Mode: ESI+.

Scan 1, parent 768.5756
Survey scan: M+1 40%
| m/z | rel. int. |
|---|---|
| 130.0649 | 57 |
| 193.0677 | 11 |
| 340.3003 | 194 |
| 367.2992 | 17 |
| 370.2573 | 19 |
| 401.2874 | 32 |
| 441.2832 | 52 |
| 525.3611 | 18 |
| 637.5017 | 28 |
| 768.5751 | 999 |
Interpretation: Fragments with one fitting formula: 130.0649 C9H8N+. Elutes at 11.3 min. Energy setting: 35.

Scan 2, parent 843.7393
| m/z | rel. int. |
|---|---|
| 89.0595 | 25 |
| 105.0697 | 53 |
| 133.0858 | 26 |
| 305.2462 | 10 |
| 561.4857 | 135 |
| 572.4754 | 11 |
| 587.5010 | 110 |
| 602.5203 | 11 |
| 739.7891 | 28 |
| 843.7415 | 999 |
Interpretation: [M+Na]+ of C52H100O6; a weak lead is 9-(9-hexadecanoyloxyoctadecanoyloxy)octadecanoic acid, CCCCCCCCCCCCCCCC(=O)OC(CCCCCCCCC)CCCCCCCC(=O)OC(CCCCCCCCC)CCCCCCCC(=O)O or something close to it. This ion alone may not settle the call. The spectrum may be mixed. Elutes at 11.3 min. Energy setting: 35.
Assigned peaks: 105.0697 C8H9+ | 587.5010 C36H68NaO4+ | 843.7415 precursor

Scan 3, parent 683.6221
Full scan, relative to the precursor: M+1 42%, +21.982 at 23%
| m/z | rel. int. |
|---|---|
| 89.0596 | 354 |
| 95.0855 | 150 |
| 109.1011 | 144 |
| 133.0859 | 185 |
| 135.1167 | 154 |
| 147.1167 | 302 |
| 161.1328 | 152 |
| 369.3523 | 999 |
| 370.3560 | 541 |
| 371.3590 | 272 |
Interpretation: Fragments with one fitting formula: 161.1328 C12H17+, 147.1167 C11H15+, 135.1167 C10H15+, 109.1011 C8H13+, 95.0855 C7H11+, 89.0596 C4H9O2+. Elutes at 11.3 min. Energy setting: 35.

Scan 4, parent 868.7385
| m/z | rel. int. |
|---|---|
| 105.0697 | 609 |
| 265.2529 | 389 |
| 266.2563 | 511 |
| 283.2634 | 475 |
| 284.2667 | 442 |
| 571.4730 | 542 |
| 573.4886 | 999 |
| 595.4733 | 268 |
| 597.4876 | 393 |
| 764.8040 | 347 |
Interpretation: Tentative composition C55H98NO6+. The spectrum may be mixed. Elutes at 11.3 min. Energy setting: 35.
Assigned peaks: 105.0697 C8H9+ | 265.2529 C18H33O+ | 283.2634 C18H35O2+ | 571.4730 C37H63O4+ | 573.4886 C37H65O4+ | 595.4733 C39H63O4+ | 597.4876 C39H65O4+

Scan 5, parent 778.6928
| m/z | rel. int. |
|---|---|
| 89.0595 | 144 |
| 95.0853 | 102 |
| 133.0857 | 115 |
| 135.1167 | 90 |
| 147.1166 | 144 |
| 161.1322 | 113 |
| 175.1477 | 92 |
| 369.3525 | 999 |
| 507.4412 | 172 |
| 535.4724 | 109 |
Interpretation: C48H92NO6+; most likely C48H88O6 as [M+NH4]+. No structure assigned. Class: Glycerolipids. The spectrum may be mixed. Elutes at 11.3 min. Energy setting: 35.
Assigned peaks: 95.0853 C7H11+ | 135.1167 C10H15+ | 147.1166 C11H15+ | 161.1322 C12H17+ | 175.1477 C13H19+ | 369.3525 C27H45+ | 507.4412 C32H59O4+ | 535.4724 C34H63O4+

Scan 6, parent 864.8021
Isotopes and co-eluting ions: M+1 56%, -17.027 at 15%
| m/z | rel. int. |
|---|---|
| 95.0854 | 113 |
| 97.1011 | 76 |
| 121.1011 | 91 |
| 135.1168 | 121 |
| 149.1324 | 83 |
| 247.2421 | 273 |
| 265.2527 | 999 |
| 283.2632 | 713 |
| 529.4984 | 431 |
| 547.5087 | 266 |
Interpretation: C54H106NO6+; most likely C54H102O6 as [M+NH4]+. No structure assigned. Elutes at 11.3 min. Energy setting: 35.
Structure candidates for C54H102O6 [M+NH4]+, most likely first: 6% CCCCCCCCC=CCCCCCCCC(=O)OC(CCCCCCCCC)CCCCCCCC(=O)OC(CCCCCCCCC)CCCCCCCC(=O)O | 4% 12-(7-carboxyheptyl)-10,11,13-trioctyldocos-9-enedioic acid, CCCCCCCCC(=CCCCCCCCC(=O)O)C(CCCCCCCC)C(CCCCCCCC(=O)O)C(CCCCCCCC)CCCCCCCCC(=O)O | 90% something else
Assigned peaks: 95.0854 C7H11+ | 97.1011 C7H13+ | 121.1011 C9H13+ | 135.1168 C10H15+ | 149.1324 C11H17+ | 247.2421 C18H31+ | 265.2527 C18H33O+ | 283.2632 C18H35O2+ | 547.5087 C36H67O3+

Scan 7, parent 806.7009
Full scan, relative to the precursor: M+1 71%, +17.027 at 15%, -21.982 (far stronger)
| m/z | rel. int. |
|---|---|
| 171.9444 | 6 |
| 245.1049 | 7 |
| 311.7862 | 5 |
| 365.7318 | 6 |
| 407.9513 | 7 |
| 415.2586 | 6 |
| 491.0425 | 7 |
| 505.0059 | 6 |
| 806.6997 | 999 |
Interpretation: Tentative composition C51H93NNaO4+. This ion alone may not settle the call. Elutes at 11.3 min. Energy setting: 35.

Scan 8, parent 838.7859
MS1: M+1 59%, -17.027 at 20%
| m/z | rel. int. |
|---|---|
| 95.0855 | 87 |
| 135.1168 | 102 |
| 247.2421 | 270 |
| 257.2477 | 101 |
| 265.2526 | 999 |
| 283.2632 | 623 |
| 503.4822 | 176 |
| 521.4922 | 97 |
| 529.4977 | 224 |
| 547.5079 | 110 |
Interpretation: [M+NH4]+ of C52H100O6; a weak lead is 9-(9-hexadecanoyloxyoctadecanoyloxy)octadecanoic acid, CCCCCCCCCCCCCCCC(=O)OC(CCCCCCCCC)CCCCCCCC(=O)OC(CCCCCCCCC)CCCCCCCC(=O)O or something close to it. Elutes at 11.3 min. Energy setting: 35.
Structure candidates for C52H100O6 [M+NH4]+, most likely first: 11% 9-(9-hexadecanoyloxyoctadecanoyloxy)octadecanoic acid, CCCCCCCCCCCCCCCC(=O)OC(CCCCCCCCC)CCCCCCCC(=O)OC(CCCCCCCCC)CCCCCCCC(=O)O | 89% something else
Assigned peaks: 95.0855 C7H11+ | 135.1168 C10H15+ | 247.2421 C18H31+ | 257.2477 C16H33O2+ | 265.2526 C18H33O+ | 283.2632 C18H35O2+ | 521.4922 C34H65O3+

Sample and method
Organism or sample type: Homo sapiens
Instrument: Obitrap ID-X Tribrid
Clinical group: deceased body donor
Time: 834 days post-mortem
Method: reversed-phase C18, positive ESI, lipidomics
Decomposition stage: Skeletonised
Material: tibial bone
Data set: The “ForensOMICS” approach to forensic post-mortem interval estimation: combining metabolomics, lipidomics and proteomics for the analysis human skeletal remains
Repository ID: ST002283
